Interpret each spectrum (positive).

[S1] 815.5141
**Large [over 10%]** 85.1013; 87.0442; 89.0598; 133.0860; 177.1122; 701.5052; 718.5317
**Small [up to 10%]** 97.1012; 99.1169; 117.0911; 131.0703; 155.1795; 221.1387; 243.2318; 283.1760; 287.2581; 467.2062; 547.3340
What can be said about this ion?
Fragments with one fitting formula: 117.0911 C6H13O2+, 89.0598 C4H9O2+, 87.0442 C4H7O2+, 85.1013 C6H13+. Possible markers: 89.0598 (polyethylene glycol unit). Eluted at 13.1 min.

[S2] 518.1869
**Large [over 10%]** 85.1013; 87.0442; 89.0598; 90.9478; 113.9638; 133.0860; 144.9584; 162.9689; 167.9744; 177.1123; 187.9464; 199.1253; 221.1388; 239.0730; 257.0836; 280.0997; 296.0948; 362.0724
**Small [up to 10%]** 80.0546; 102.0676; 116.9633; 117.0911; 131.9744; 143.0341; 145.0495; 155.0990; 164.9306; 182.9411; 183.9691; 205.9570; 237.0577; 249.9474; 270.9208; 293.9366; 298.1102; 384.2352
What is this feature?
Fragments with one fitting formula: 145.0495 C6H9O4+, 143.0341 C6H7O4+, 117.0911 C6H13O2+, 89.0598 C4H9O2+, 87.0442 C4H7O2+, 85.1013 C6H13+. Possible markers: 89.0598 (polyethylene glycol unit). Eluted at 13.2 min.

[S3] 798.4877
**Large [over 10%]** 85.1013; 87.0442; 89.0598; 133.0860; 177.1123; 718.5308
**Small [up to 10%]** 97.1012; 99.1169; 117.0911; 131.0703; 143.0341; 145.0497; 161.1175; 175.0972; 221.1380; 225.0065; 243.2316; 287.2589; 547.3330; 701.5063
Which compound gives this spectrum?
Neutral losses: SO3 to 718.5308. Fragments with one fitting formula: 117.0911 C6H13O2+, 89.0598 C4H9O2+, 87.0442 C4H7O2+, 85.1013 C6H13+. Possible markers: 89.0598 (polyethylene glycol unit). Eluted at 13.2 min.

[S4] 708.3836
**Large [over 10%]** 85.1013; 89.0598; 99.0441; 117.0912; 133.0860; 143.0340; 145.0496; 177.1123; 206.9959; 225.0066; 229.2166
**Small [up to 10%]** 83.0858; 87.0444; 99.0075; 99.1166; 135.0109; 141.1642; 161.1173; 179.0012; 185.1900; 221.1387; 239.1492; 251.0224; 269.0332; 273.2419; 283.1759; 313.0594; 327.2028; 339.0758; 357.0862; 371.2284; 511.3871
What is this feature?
Fragments with one fitting formula: 145.0496 C6H9O4+, 143.0340 C6H7O4+, 117.0912 C6H13O2+, 99.0441 C5H7O2+, 89.0598 C4H9O2+, 85.1013 C6H13+. Possible markers: 89.0598 (polyethylene glycol unit). Eluted at 13.2 min.

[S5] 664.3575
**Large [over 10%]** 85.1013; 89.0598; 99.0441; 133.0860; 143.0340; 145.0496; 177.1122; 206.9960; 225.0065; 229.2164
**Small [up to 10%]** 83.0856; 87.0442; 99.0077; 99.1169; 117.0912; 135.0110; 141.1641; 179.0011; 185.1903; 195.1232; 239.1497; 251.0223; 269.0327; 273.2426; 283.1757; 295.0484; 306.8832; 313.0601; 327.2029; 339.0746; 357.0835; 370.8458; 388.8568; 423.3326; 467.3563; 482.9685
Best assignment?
Ion C28H58NO14S+, likely [M+NH4]+ of C28H54O14S; structure open. Estimated probability 0.80. Eluted at 13.2 min.
Chance of each structure for C28H54O14S [M+NH4]+: CCCCCCCCCCOCCOCCOCCOCCOCCOCCOCCOC(=O)CC(C(=O)O)S(=O)(=O)O (in silico) 5% | CCCCCCCCCCOCCOCCOCCOCCOCCOCCOCCOC(=O)C(CC(=O)O)S(=O)(=O)O (in silico) 5% | none of these 90%
Assigned peaks: 283.1757 = C12H27O7+ | 273.2426 = C16H33O3+ | 269.0327 = C8H13O8S+ | 251.0223 = C8H11O7S+ | 229.2164 = C14H29O2+ | 225.0065 = C6H9O7S+ | 206.9960 = C6H7O6S+ | 179.0011 = C5H7O5S+ | 177.1122 = C8H17O4+ | 145.0496 = C6H9O4+ | 143.0340 = C6H7O4+ | 141.1641 = C10H21+ | 135.0110 = C4H7O3S+ | 117.0912 = C6H13O2+ | 99.0441 = C5H7O2+ | 89.0598 = C4H9O2+ | 85.1013 = C6H13+

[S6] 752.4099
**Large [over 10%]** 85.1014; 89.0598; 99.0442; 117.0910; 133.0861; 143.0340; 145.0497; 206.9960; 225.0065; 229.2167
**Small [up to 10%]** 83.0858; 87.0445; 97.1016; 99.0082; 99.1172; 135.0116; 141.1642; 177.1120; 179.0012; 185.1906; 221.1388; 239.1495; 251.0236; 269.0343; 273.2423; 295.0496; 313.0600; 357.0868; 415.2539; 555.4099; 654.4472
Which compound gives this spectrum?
Fragments with one fitting formula: 145.0497 C6H9O4+, 143.0340 C6H7O4+, 117.0910 C6H13O2+, 99.0442 C5H7O2+, 89.0598 C4H9O2+, 87.0445 C4H7O2+, 85.1014 C6H13+. Possible markers: 89.0598 (polyethylene glycol unit). Eluted at 13.2 min.

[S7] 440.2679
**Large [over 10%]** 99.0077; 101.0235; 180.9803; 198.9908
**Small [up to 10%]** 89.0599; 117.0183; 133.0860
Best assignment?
[M+NH4]+ of C20H38O7S; probably Docusate, CCCCC(CC)COC(=O)CC(C(=O)OCC(CC)CCCC)S(=O)(=O)O or a near isomer. Estimated probability 0.90. Eluted at 13.2 min.
Chance of each structure for C20H38O7S [M+NH4]+: Docusate, CCCCC(CC)COC(=O)CC(C(=O)OCC(CC)CCCC)S(=O)(=O)O 33% | 1,4-di(octan-3-yloxy)-1,4-dioxobutane-2-sulfonic acid, CCCCCC(CC)OC(=O)CC(C(=O)OC(CC)CCCCC)S(=O)(=O)O 4% | 1,4-dioctoxy-1,4-dioxobutane-2-sulfonic acid, CCCCCCCCOC(=O)CC(C(=O)OCCCCCCCC)S(=O)(=O)O 3% | none of these 60%
Assigned peaks: 198.9908 = C4H7O7S+ | 180.9803 = C4H5O6S+ | 117.0183 = C4H5O4+ | 101.0235 = C4H5O3+ | 99.0077 = C4H3O3+ | 89.0599 = C4H9O2+

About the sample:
Source given for the study: environmental samples
MS platform: Q Exactive
Study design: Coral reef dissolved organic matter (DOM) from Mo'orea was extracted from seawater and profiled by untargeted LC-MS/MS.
Material: seawater DOM (PPL extract)
Setting: coral reef, Mo'orea
Method: Q Exactive LC-MS/MS, PPL extract
Project: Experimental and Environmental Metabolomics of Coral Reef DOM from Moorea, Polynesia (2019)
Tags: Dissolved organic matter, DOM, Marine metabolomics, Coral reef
